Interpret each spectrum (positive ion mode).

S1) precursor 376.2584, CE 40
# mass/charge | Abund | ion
57.070 | 659 | C4H9+ (piece *C(C)(C)C)
126.055 | 63 | C6H8NO2+
209.128 | 363 | C11H17N2O2+
218.128 | 147 | C12H16N3O+
219.112 | 58 | C12H15N2O2+
275.175 | 188 | C16H23N2O2+ (piece *c1cc(NC(=O)C(C)(C)C)cc(NC(=O)C(C)(C)C)c1)
292.202 | 438 | C16H26N3O2+ (piece *Nc1cc(NC(=O)C(C)(C)C)cc(NC(=O)C(C)(C)C)c1)
293.186 | 361 | C16H25N2O3+
302.186 | 800 | C17H24N3O2+
376.259 | 999 | C21H34N3O3+ (precursor)
Likely CC(C)(C)C(=O)Nc1cc(NC(=O)C(C)(C)C)cc(NC(=O)C(C)(C)C)c1 (C21H33N3O3, [M+H]+). Class: Benzene and substituted derivatives. tR 3.1 min.
Candidates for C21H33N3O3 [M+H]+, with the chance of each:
  0.75 CC(C)(C)C(=O)Nc1cc(NC(=O)C(C)(C)C)cc(NC(=O)C(C)(C)C)c1
  0.25 not listed

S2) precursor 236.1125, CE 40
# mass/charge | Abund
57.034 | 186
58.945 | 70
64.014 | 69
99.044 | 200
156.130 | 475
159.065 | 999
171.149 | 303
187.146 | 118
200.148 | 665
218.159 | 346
Ion C9H18NO6+, likely [M+NH4]+ of C9H14O6; structure open. Some main peaks are unassigned, so the spectrum may be mixed. tR 3.2 min.

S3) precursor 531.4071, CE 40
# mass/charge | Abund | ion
55.018 | 57 | C3H3O+
57.070 | 373 | C4H9+
69.070 | 65 | C5H9+
71.086 | 285 | C5H11+
73.028 | 256 | C3H5O2+
77.005 | 100 | C2H5OS+
85.101 | 163 | C6H13+
105.000 | 999 | C3H5O2S+
Likely CCCCCCCCCCCCOC(=O)CCSCCC(=O)OCCCCCCC(O)CCCCC or a close isomer (C30H58O5S, [M+H]+). Class: Carboxylic acids and derivatives. tR 3.1 min.
Candidates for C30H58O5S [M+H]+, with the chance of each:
  0.30 Didodecyl 3,3'-sulphinylbispropionate, CCCCCCCCCCCCOC(=O)CC[S+]([O-])CCC(=O)OCCCCCCCCCCCC
  0.05 CCCCCCCCCCCCOC(=O)CCSCCC(=O)OCCCCCCC(O)CCCCC
  0.04 CCCCCCCCCCCCOC(=O)CCSCC(O)C(=O)OCCCCCCCCCCCC
  0.03 CC(C)CCCCCCCCCOC(=O)CC[S+]([O-])CCC(=O)OCCCCCCCCCC(C)C (in silico)
  0.03 CCCCCCCCCCCCOC(=O)CCSCCC(=O)OCCCCCCCCCCCCO (in silico)
  0.55 not listed

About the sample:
Organism: Mus musculus
Instrument: Thermo Q Exactive Orbitrap
Sample: treatment: none (no isotopic labeling); genotype: wild type; material: embryonic stem cell derived eye organoids; strain: Rx-GFP knock-in EB5 embryonic stem cell line; extract: 80% methanol; chromatography: HILIC; XBridge BEH Amide (100 x 3.0mm, 3.5um)
Dataset: Natural abundance of isotopic metabolite detection in mouse eye orgnaoids.
Accession: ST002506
